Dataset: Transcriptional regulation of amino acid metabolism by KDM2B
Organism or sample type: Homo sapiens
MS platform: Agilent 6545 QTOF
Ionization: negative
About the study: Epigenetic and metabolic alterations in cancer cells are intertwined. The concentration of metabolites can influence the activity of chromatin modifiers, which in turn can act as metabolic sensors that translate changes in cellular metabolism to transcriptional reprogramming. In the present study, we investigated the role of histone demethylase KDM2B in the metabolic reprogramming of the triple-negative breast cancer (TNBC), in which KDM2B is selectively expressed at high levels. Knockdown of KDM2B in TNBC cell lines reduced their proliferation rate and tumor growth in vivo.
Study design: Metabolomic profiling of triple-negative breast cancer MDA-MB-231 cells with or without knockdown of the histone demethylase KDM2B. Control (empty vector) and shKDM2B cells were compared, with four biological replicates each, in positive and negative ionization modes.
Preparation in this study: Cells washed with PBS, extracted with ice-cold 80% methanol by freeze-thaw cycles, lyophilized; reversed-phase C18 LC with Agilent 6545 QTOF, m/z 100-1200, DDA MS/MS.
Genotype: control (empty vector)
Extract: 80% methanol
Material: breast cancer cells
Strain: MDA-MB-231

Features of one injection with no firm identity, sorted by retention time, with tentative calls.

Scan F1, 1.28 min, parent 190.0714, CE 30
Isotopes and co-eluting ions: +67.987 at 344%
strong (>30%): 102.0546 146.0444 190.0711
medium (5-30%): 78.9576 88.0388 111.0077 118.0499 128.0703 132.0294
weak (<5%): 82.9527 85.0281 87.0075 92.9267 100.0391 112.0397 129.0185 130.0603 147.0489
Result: C7H12NO5-; most likely C7H13NO5 as [M-H]-. No structure assigned. Likely class: Carboxylic acids and derivatives. Confidence 0.89.
Peak formulas, by exact mass: 190.0711 precursor | 146.0444 C5H8NO4- | 132.0294 C4H6NO4- | 128.0703 C6H10NO2- | 118.0499 C4H8NO3- | 112.0397 C5H6NO2- | 111.0077 C5H3O3- | 102.0546 C4H8NO2- | 88.0388 C3H6NO2- | 87.0075 C3H3O3-

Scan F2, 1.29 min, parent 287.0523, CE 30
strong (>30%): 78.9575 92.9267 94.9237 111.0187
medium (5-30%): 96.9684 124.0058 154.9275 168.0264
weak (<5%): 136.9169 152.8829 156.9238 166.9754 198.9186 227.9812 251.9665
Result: Likely inorganic or metal-containing ion. Confidence 0.80.

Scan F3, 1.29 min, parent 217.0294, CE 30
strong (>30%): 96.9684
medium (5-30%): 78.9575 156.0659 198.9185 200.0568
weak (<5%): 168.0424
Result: Likely inorganic or metal-containing ion. Confidence 0.80.

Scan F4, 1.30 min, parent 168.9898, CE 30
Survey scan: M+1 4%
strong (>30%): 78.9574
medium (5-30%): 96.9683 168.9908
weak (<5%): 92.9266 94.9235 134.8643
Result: Composition C3H6O6P-; not identified further. This scan alone may not settle the call. Some main peaks are unassigned, so the spectrum may be mixed.

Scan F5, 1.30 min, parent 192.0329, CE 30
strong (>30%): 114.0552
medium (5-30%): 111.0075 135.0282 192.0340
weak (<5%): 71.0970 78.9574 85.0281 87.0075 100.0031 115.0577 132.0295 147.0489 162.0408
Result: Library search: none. Ranked ion formulas (unconfirmed): C6H10NO4S- (score 0.60, explains 56%). Top candidate: [M-H]- of C6H11NO4S. Assuming C6H10NO4S-: main product ions: 132.0295 C4H6NO4-, 114.0552 C5H8NO2-, 111.0075 C5H3O3-.

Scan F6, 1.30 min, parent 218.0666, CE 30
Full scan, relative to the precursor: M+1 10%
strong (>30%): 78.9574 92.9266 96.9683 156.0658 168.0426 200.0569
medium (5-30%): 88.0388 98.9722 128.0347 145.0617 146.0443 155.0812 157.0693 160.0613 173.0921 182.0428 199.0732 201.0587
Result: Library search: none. No confident formula. Losses from the precursor: 2 H2O to 182.0428.

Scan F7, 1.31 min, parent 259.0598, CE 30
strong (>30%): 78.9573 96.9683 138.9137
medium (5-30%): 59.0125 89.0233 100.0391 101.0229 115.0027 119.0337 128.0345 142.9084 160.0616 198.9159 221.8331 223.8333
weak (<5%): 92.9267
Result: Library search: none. No confident formula.

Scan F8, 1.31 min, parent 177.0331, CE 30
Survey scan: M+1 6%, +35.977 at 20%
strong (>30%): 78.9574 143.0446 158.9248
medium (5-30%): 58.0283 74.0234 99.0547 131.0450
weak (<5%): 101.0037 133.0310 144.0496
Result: Composition C5H9N2O3S-; not identified further. This scan alone may not settle the call.

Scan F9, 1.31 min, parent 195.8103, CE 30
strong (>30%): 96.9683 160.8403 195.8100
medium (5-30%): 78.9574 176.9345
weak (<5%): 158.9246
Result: Likely inorganic or metal-containing ion. Confidence 0.80.

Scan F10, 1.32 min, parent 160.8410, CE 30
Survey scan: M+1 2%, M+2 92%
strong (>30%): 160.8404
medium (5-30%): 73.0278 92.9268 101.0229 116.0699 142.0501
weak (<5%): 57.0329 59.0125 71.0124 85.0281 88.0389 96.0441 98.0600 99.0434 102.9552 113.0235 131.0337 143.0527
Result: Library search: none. No confident formula.

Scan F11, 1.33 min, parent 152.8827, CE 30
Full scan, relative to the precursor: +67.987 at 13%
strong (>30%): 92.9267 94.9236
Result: Likely inorganic or metal-containing ion. Confidence 0.80.

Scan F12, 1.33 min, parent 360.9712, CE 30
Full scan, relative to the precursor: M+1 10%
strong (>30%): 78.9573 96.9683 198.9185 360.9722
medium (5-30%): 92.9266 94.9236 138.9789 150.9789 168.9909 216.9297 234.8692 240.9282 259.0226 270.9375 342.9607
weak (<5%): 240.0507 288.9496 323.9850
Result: Likely inorganic or metal-containing ion. Confidence 0.80.

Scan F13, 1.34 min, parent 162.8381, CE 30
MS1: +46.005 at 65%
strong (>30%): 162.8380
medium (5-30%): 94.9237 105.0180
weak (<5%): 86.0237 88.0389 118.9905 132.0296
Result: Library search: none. No confident formula.

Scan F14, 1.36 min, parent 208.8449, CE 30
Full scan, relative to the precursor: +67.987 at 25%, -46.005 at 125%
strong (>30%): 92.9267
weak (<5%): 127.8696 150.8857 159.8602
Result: Likely inorganic or metal-containing ion. Confidence 0.80.

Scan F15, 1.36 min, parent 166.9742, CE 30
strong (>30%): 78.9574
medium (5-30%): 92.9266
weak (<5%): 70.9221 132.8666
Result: Tentative composition C3H4O6P-. This ion alone may not settle the call. Some main peaks are unassigned, so the spectrum may be mixed.

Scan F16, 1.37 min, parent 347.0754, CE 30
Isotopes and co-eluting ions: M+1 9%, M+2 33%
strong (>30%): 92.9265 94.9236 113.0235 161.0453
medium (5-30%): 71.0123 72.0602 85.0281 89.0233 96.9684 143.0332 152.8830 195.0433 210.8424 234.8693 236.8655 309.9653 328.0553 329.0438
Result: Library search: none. No confident formula.

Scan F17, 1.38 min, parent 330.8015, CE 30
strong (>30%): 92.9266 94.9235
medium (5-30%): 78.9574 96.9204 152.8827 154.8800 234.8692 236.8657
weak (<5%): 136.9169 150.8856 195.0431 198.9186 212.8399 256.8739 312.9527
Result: Likely inorganic or metal-containing ion. Confidence 0.80.

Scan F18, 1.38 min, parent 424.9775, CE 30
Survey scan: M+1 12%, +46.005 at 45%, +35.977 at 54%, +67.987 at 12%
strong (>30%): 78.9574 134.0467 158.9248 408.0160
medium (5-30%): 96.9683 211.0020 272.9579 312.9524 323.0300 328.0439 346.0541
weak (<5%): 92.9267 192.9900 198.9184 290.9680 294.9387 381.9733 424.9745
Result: [M+Na-2H]- of C9H14N2O12P2, probably Uridine 5'-diphosphate, O=c1ccn(C2OC(COP(=O)(O)OP(=O)(O)O)C(O)C2O)c(=O)[nH]1. Likely class: Pyrimidine nucleotides. This ion alone may not settle the call. Confidence 0.84.
Peak formulas, by exact mass: 424.9745 precursor | 134.0467 C7H6N2O-• | 96.9683 H2O4P- dihydrogen phosphate

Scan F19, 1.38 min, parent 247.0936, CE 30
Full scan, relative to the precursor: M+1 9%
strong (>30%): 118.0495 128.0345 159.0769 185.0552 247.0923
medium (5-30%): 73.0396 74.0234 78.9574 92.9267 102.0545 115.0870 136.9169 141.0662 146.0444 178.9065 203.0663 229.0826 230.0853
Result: [M-H]- of C9H16N2O6; a weak lead is Thr-Glu, CC(O)C(N)C(=O)NC(CCC(=O)O)C(=O)O or something close to it. Likely class: Carboxylic acids and derivatives. Confidence 0.63.
Peak formulas, by exact mass: 247.0923 precursor | 203.0663 C7H11N2O5- | 185.0552 C7H9N2O4- | 159.0769 C6H11N2O3- | 146.0444 C5H8NO4- | 141.0662 C6H9N2O2- | 128.0345 C5H6NO3- | 118.0495 C4H8NO3- | 115.0870 C5H11N2O- | 102.0545 C4H8NO2- | 74.0234 C2H4NO2- | 73.0396 C2H5N2O-
Candidates for C9H16N2O6 [M-H]-, with the chance of each: Thr-Glu, CC(O)C(N)C(=O)NC(CCC(=O)O)C(=O)O: 0.63 | none of these: 0.37

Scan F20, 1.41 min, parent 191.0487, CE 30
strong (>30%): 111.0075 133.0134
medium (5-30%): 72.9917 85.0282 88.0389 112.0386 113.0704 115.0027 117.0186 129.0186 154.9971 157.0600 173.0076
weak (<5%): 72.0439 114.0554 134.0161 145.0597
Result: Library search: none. No confident formula. Losses from the precursor: H2S to 157.0600.

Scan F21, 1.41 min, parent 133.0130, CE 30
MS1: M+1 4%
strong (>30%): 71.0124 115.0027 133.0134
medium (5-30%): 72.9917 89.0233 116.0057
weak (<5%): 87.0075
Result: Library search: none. No confident formula.

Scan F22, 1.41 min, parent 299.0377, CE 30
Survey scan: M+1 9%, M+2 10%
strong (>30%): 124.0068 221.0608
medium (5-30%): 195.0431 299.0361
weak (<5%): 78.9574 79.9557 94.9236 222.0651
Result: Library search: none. Ranked ion formulas (unconfirmed): C11H12ClN4O2S- (score 0.54, explains 81%). Top candidate: [M-H]- of C11H13ClN4O2S.

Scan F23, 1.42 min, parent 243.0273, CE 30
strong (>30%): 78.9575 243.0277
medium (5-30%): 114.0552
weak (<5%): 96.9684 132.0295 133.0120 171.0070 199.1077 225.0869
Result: Tentative composition C7H12ClO7-. This ion alone may not settle the call. Some main peaks are unassigned, so the spectrum may be mixed.

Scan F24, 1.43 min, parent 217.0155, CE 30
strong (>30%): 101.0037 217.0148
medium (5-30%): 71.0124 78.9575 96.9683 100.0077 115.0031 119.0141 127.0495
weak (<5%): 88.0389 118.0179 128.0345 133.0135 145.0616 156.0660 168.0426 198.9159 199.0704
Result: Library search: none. No confident formula.

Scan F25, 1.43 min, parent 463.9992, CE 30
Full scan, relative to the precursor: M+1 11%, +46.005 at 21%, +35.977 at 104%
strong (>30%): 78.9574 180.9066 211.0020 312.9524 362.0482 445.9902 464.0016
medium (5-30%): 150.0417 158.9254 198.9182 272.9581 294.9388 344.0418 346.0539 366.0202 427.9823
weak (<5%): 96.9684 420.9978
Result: Composition C10H13N5NaO11P2-; not identified further. This ion alone may not settle the call.
